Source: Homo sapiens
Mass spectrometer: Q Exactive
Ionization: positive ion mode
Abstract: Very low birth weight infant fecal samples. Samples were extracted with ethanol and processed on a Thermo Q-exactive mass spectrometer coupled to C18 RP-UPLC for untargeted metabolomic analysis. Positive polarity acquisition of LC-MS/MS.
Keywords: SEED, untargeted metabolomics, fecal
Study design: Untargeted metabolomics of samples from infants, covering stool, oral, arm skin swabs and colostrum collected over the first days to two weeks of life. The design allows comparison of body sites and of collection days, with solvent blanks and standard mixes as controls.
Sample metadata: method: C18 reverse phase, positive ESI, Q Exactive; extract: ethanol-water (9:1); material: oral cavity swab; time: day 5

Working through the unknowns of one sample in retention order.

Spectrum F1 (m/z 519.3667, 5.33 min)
57.0704 14 C4H9+
71.0860 10 C5H11+
81.0700 7 C6H9+
87.0440 7 C4H7O2+
89.0598 18
95.0857 9 C7H11+
133.0860 10
143.1070 13 C8H15O2+
319.2243 13 C18H32NaO3+
519.3660 100 C29H52NaO6+ (precursor)
Which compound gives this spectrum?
Tentative composition C29H52NaO6+. This ion alone may not settle the call. (p = 0.58)

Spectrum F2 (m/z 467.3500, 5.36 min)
57.0703 67 C4H9+
71.0859 63 C5H11+
81.0700 31 C6H9+
85.1013 45 C6H13+
89.0598 100
95.0854 42 C7H11+
109.1012 30 C8H13+
117.0910 28 C6H13O2+
133.0862 39
467.3528 81 C31H47O3+ (precursor)
What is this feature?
Tentative composition C31H47O3+. (p = 0.58).
Chance of each structure for C31H46O3 [M+H]+: omega-hydroxyphylloquinone, CC(=CCC1=C(C)C(=O)c2ccccc2C1=O)CCCC(C)CCCC(C)CCCC(C)CO: 0.29; CC1=C(CC2OC2(C)CCCC(C)CCCC(C)CCCC(C)C)C(=O)c2ccccc2C1=O: 0.18; not listed: 0.53

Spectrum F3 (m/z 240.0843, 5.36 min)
59.0495 7 C3H7O+
73.0287 5 C3H5O2+
87.0441 62 C4H7O2+
89.0597 7 C4H9O2+
105.0336 13 C7H5O+
158.0813 25 C7H12NO3+ loss of C2H3NaO2
163.0758 10
172.0969 100 C8H14NO3+ loss of CHNaO2
173.1004 11
240.0841 11 C9H15NNaO5+ (precursor)
Annotation?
Tentative composition C9H15NNaO5+. This ion alone may not settle the call. (p = 0.65)

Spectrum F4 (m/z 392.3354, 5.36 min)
57.0704 73 C4H9+
71.0859 52 C5H11+
73.0287 100 C3H5O2+
85.1014 23 C6H13+
89.0599 52
116.0529 50
133.0861 18
149.0235 58
151.0960 28 C6H15O4+
172.1153 72
Best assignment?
C21H46NO5+; most likely C21H42O5 as [M+NH4]+. No structure assigned. (p = 0.75).
Chance of each structure for C21H42O5 [M+NH4]+: CCCCCCCCCCCCCCOCCOCCOCCOC=O (in silico): 0.17; not listed: 0.83

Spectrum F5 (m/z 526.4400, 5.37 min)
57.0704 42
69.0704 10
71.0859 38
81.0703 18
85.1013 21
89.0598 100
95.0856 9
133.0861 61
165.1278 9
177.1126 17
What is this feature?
Small ions: 95.0856 C7H11+, 89.0598 C4H9O2+, 85.1013 C6H13+, 81.0703 C6H9+, 71.0859 C5H11+, 69.0704 C5H9+, 57.0704 C4H9+. Possible markers: 89.0598 (polyethylene glycol unit).

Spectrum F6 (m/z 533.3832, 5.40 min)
57.0704 21 C4H9+
71.0858 15 C5H11+
85.1013 11 C6H13+
89.0597 33
97.1014 11 C7H13+
125.0961 11
133.0863 21
227.1283 17 C12H19O4+
233.1152 25 C12H18NaO3+
533.3829 100 C30H54NaO6+ (precursor)
What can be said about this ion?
C30H54NaO6+; most likely C30H54O6 as [M+Na]+. No structure assigned. A better scan would help confirm this. (p = 0.81)

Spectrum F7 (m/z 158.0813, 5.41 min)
57.0704 6 C4H9+
73.0287 100 C3H5O2+ loss of C4H7NO
74.0321 3
86.0601 31 C4H8NO+ loss of C3H4O2
87.0442 26 C4H7O2+ loss of C3H5NO
90.9767 58
97.0649 4 C6H9O+ loss of CH3NO2
102.0914 35 C5H12NO+ loss of C2O2
112.0757 5 C6H10NO+ loss of CH2O2
158.0814 69 C7H12NO3+ (precursor)
What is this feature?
Tentative composition C7H12NO3+. (p = 0.81)

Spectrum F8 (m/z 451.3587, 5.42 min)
57.0703 50 C4H9+
71.0858 40 C5H11+
89.0598 100
95.0855 43 C7H11+
109.1011 28 C8H13+
123.1168 24 C9H15+
133.0858 36
187.1485 31 C14H19+
201.1638 33 C15H21+
411.3241 47 C28H43O2+ loss of C3H4
What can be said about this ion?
[M+H-H2O]+ of C31H48O3; best candidate, uncertain: methyl betulonate, C=C(C)C1CCC2(C(=O)OC)CCC3(C)C(CCC4C5(C)CCC(=O)C(C)(C)C5CCC43C)C12. Class: Prenol lipids. A better scan would help confirm this. (p = 0.69).
Chance of each structure for C31H48O3 [M+H-H2O]+: methyl betulonate, C=C(C)C1CCC2(C(=O)OC)CCC3(C)C(CCC4C5(C)CCC(=O)C(C)(C)C5CCC43C)C12: 0.69; not listed: 0.31

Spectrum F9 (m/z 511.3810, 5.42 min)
57.0704 44 C4H9+
71.0858 36 C5H11+
81.0701 32 C6H9+
85.1013 31 C6H13+
87.0441 19 C4H7O2+
89.0597 100 C4H9O2+
95.0856 28 C7H11+
109.1012 23 C8H13+
133.0861 36 C6H13O3+
193.1224 31 C12H17O2+
What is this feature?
C26H55O9+; most likely C26H54O9 as [M+H]+. No structure assigned. Class: Organooxygen compounds. (p = 0.88).
Chance of each structure for C26H54O9 [M+H]+: CCCCCCCCCCOCCOCCOCCOCCOCCOCCOCCOCCO: 0.43; not listed: 0.57

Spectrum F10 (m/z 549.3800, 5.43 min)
57.0704 23 C4H9+
71.0860 23 C5H11+
85.1014 15 C6H13+
89.0597 36
95.0856 12 C7H11+
133.0859 19
157.1228 16 C9H17O2+
195.1231 12 C8H19O5+
199.1325 35 C11H19O3+
549.3734 100 C30H54NaO7+ (precursor)
What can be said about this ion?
C30H54NaO7+; most likely C30H54O7 as [M+Na]+. No structure assigned. This ion alone may not settle the call. (p = 0.70)

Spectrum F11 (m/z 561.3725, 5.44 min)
57.0705 18 C4H9+
71.0859 17 C5H11+
81.0703 8 C6H9+
87.0443 8 C4H7O2+
89.0599 43
95.0492 8 C6H7O+
133.0859 27
233.1147 13 C12H18NaO3+
249.1103 8
561.3738 100 C31H54NaO7+ (precursor)
Which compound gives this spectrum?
Tentative composition C31H54NaO7+. This ion alone may not settle the call. (p = 0.55)

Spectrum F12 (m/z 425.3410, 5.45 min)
57.0704 27 C4H9+
81.0699 37 C6H9+
83.0856 12 C6H11+
89.0598 22
90.9765 18
95.0855 35 C7H11+
109.1011 12 C8H13+
123.1166 21 C9H15+
391.3591 26
425.3413 100 C29H45O2+ (precursor)
Which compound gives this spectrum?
Tentative composition C29H45O2+. (p = 0.56)

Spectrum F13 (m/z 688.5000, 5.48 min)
57.0340 21 C3H5O+
57.0703 9 C4H9+
59.0496 100 C3H7O+
87.0442 21 C4H7O2+
97.1012 9 C7H13+
117.0909 28 C6H13O2+
133.0864 11
175.1334 9 C9H19O3+
189.1119 10 C9H17O4+
227.1281 25 C12H19O4+
Best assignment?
Tentative composition C37H70NO10+.

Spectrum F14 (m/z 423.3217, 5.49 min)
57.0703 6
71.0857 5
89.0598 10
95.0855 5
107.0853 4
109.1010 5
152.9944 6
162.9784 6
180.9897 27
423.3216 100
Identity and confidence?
Tentative composition C27H44NaO2+. This ion alone may not settle the call.

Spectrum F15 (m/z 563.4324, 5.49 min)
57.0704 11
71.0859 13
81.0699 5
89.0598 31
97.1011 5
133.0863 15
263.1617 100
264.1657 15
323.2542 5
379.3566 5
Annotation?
Small ions: 89.0598 C4H9O2+, 81.0699 C6H9+, 71.0859 C5H11+, 57.0704 C4H9+. Possible markers: 89.0598 (polyethylene glycol unit).

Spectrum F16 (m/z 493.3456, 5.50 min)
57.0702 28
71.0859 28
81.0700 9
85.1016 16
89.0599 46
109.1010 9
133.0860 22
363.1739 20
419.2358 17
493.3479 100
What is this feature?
Small ions: 109.1010 C8H13+, 89.0599 C4H9O2+, 85.1016 C6H13+, 81.0700 C6H9+, 71.0859 C5H11+, 57.0702 C4H9+. Possible markers: 89.0599 (polyethylene glycol unit).

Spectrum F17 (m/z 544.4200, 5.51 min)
57.0704 57 C4H9+
71.0858 53 C5H11+
81.0700 77 C6H9+
95.0856 87 C7H11+
99.0440 79 C5H7O2+
123.0804 92
207.1017 100 C12H15O3+
225.1125 46 C12H17O4+
243.1234 45 C12H19O5+
509.3835 80 C30H53O6+ loss of H2O + NH3
Identity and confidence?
C30H58NO7+; most likely C30H54O7 as [M+NH4]+. No structure assigned. (p = 0.82)

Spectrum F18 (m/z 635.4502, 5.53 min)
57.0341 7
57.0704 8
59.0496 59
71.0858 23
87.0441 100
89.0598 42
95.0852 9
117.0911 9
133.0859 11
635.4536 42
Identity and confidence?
Tentative formulas, best first: C37H63O8+ (score 0.65, explains 85%). If right, neutral C37H62O8, [M+H]+. Under C37H63O8+: peaks explained: 117.0911 C6H13O2+, 95.0852 C7H11+, 87.0441 C4H7O2+, 71.0858 C5H11+, 59.0496 C3H7O+, 57.0704 C4H9+, 57.0341 C3H5O+.

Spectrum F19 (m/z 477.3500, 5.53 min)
57.0703 2 C4H9+
71.0860 1 C5H11+
81.0703 1 C6H9+
85.1014 1 C6H13+
89.0597 4
97.1011 1 C7H13+
129.0909 1 C7H13O2+
133.0862 1
311.2939 18 C20H39O2+
477.3557 100 C27H50NaO5+ (precursor)
What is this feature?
C27H50NaO5+; most likely C27H50O5 as [M+Na]+. No structure assigned. (p = 0.72)

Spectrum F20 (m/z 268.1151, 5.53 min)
73.0287 17 C3H5O2+
87.0441 44 C4H7O2+
98.9842 25
101.0598 63 C5H9O2+
107.0853 9 C8H11+
172.0968 66 C8H14NO3+ loss of C3H5NaO2
186.1126 100 C9H16NO3+ loss of C2H3NaO2
209.1172 12
249.1480 9
268.1153 23 C11H19NNaO5+ (precursor)
What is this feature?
C11H19NNaO5+; most likely C11H19NO5 as [M+Na]+. No structure assigned. Class: Carboxylic acids and derivatives. This ion alone may not settle the call. (p = 0.79)

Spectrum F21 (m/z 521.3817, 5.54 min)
57.0704 7 C4H9+
59.0496 26 C3H7O+
71.0858 9 C5H11+
73.0287 16 C3H5O2+
89.0598 21
95.0859 7 C7H11+
123.1170 6 C9H15+
209.1157 18 C10H18NaO3+
311.2927 16 C20H39O2+
521.3813 100 C29H54NaO6+ (precursor)
What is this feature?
Tentative composition C29H54NaO6+.

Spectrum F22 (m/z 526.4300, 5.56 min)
57.0704 44 C4H9+
59.0496 6 C3H7O+
71.0858 54 C5H11+
81.0700 6 C6H9+
85.1011 35 C6H13+
89.0597 100
133.0858 71
177.1125 16
225.1118 7 C12H17O4+
327.2033 8 C14H31O8+
Annotation?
Tentatively CCCCCCCCCCCCCOCCOCCOCCOCCOCCOCCOCCO or a related isomer (C27H56O8, [M+NH4]+). Class: Organooxygen compounds. (p = 0.68).
Chance of each structure for C27H56O8 [M+NH4]+: CCCCCCCCCCCCCOCCOCCOCCOCCOCCOCCOCCO: 0.68; CC(C)CCCCCCCCCCOCCOCCOCCOCCOCCOCCOCCO: 0.04; not listed: 0.28

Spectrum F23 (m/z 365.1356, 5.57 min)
57.0703 8 C4H9+
71.0858 3 C5H11+
73.0285 9 C3H5O2+
81.0700 4 C6H9+
83.0855 2 C6H11+
89.0597 8
109.1010 2 C8H13+
151.0965 3 C6H15O4+
243.0993 3 C13H16NaO3+
365.1361 100 C20H22NaO5+ (precursor)
Best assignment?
[M+Na]+ of C20H22O5; best candidate, uncertain: Di(propylene glycol) dibenzoate, CC(COCC(C)OC(=O)c1ccccc1)OC(=O)c1ccccc1. Class: Benzene and substituted derivatives. This ion alone may not settle the call. (p = 0.57)

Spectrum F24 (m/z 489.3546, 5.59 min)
233.1149 100 C12H18NaO3+
234.1181 11
305.1283 5
361.1931 14
417.2548 5
473.3181 5
489.3525 21 C28H50NaO5+ (precursor)
What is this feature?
C28H50NaO5+; most likely C28H50O5 as [M+Na]+. No structure assigned. (p = 0.90)

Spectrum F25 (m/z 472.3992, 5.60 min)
93.0697 7 C7H9+
95.0491 100 C6H7O+
96.0524 5
111.0804 52 C7H11O+
113.0597 10 C6H9O2+
135.0804 11
153.0911 54 C9H13O2+
249.0670 5
305.1283 7
361.1930 17
What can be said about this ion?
C27H54NO5+; most likely C27H50O5 as [M+NH4]+. No structure assigned. A better scan would help confirm this. (p = 0.74)

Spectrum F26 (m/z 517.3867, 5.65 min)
57.0702 6 C4H9+
69.0851 5
81.0703 5 C6H9+
261.1461 100 C14H22NaO3+
262.1510 6
278.1609 5
294.1290 6
319.8839 5
485.7165 6
517.3841 71 C30H54NaO5+ (precursor)
What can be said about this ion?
C30H54NaO5+; most likely C30H54O5 as [M+Na]+. No structure assigned. A better scan would help confirm this. (p = 0.71)

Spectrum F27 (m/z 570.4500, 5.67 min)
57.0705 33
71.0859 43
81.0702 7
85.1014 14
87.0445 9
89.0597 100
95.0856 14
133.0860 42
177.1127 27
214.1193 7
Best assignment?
Small ions: 95.0856 C7H11+, 89.0597 C4H9O2+, 87.0445 C4H7O2+, 85.1014 C6H13+, 81.0702 C6H9+, 71.0859 C5H11+, 57.0705 C4H9+. Possible markers: 89.0597 (polyethylene glycol unit).

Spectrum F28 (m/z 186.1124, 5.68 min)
87.0441 23 C4H7O2+ loss of C5H9NO
101.0597 100 C5H9O2+ loss of C4H7NO
114.9563 9
116.9718 12
117.9797 20
118.9673 6
119.9753 9
121.9661 6
132.9668 6
186.1126 25 C9H16NO3+ (precursor)
What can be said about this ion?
Tentative composition C9H16NO3+. (p = 0.63)

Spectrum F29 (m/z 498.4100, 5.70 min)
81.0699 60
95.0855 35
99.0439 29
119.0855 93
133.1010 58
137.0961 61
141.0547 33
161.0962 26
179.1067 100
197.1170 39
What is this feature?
Small ions: 133.1010 C10H13+, 119.0855 C9H11+, 95.0855 C7H11+, 81.0699 C6H9+.

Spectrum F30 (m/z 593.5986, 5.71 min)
89.0596 2
95.0855 2
109.1010 2
309.3257 31 C20H41N2+
310.3092 100 C20H40NO+
311.3125 17
327.3363 20 C20H43N2O+
328.3415 6
593.5942 2 C38H77N2O2+ (precursor)
Which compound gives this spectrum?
Likely CCCCCCCCCCCCCCCCCC(=O)NCCNC(=O)CCCCCCCCCCCCCCCCC or a close isomer (C38H76N2O2, [M+H]+). Class: Fatty Acyls. (p = 0.75).
Chance of each structure for C38H76N2O2 [M+H]+: CCCCCCCCCCCCCCCCCC(=O)NCCNC(=O)CCCCCCCCCCCCCCCCC: 0.75; not listed: 0.25

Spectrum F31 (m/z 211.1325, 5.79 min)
55.0548 29 C4H7+
85.0649 76 C5H9O+
99.0440 100 C5H7O2+
101.0598 31 C5H9O2+
105.0700 19 C8H9+
113.0597 49 C6H9O2+ loss of C6H10O
133.1012 48 C10H13+ loss of C2H6O3
168.0766 77
175.1120 31 C12H15O+ loss of 2 H2O
193.1218 24 C12H17O2+ loss of H2O
Annotation?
C12H19O3+; most likely C12H18O3 as [M+H]+. No structure assigned. (p = 0.74)

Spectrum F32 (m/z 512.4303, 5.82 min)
85.0648 36 C5H9O+
99.0440 100 C5H7O2+
101.0597 39 C5H9O2+
113.0597 37 C6H9O2+
129.0544 16 C6H9O3+
133.1011 45 C10H13+
147.1169 15 C11H15+
175.1117 53 C12H15O+
193.1222 78 C12H17O2+
211.1328 71 C12H19O3+
Which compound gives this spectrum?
C30H58NO5+; most likely C30H54O5 as [M+NH4]+. No structure assigned. (p = 0.77)

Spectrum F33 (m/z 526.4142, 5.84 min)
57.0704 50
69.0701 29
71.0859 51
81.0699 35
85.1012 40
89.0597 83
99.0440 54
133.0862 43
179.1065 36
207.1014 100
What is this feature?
Small ions: 89.0597 C4H9O2+, 85.1012 C6H13+, 81.0699 C6H9+, 71.0859 C5H11+, 69.0701 C5H9+, 57.0704 C4H9+. Possible markers: 89.0597 (polyethylene glycol unit).

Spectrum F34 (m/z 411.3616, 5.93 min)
57.0703 10 C4H9+
69.0700 4 C5H9+
71.0858 4 C5H11+
81.0701 40 C6H9+
83.0856 4 C6H11+
93.0698 4 C7H9+
95.0854 11 C7H11+
107.0490 4 C7H7O+
157.1007 5 C12H13+
411.3628 100 C29H47O+ (precursor)
What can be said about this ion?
[M+H]+ of C29H46O; best candidate, uncertain: Stigmasta-3,5-dien-7-one, CCC(CCC(C)C1CCC2C3C(=O)C=C4C=CCCC4(C)C3CCC12C)C(C)C. Class: Steroids and steroid derivatives. (p = 0.52).
Chance of each structure for C29H46O [M+H]+: Stigmasta-3,5-dien-7-one, CCC(CCC(C)C1CCC2C3C(=O)C=C4C=CCCC4(C)C3CCC12C)C(C)C: 0.52; Stigmasta-4,6-dien-3-one, CCC(CCC(C)C1CCC2C3C=CC4=CC(=O)CCC4(C)C3CCC12C)C(C)C: 0.06; CCC(CCC(C)C1CCC2C3CC(=O)C4=CC=CCC4(C)C3CCC12C)C(C)C: 0.05; not listed: 0.37
